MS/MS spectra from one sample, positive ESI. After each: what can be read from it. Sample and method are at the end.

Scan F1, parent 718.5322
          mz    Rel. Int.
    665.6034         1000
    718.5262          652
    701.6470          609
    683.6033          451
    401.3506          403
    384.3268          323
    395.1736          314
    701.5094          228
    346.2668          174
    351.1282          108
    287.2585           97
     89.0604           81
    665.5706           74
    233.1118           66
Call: Mass differences fit NH3 to 701.5094. Small ions: 89.0604 C4H9O2+. No confident formula. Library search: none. RT = 449 s

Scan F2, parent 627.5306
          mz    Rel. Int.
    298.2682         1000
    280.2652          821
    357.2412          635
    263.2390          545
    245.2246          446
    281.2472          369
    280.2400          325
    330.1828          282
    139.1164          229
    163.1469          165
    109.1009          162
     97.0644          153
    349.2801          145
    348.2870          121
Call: Small ions: 109.1009 C8H13+. No confident formula. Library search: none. RT = 460 s

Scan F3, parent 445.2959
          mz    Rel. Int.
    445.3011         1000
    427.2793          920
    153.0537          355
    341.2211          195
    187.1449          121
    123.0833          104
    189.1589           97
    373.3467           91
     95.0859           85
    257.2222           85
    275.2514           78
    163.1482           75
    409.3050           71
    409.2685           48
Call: Small ions: 163.1482 C12H19+, 95.0859 C7H11+. No confident formula. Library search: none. RT = 463 s

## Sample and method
Source given for the study: unidentified soil organisms
Acquired on: TripleTOF 5600
Method: positive mode, TripleTOF 5600
Material: soil
Title: Nitrogen deposition soil samples
MassIVE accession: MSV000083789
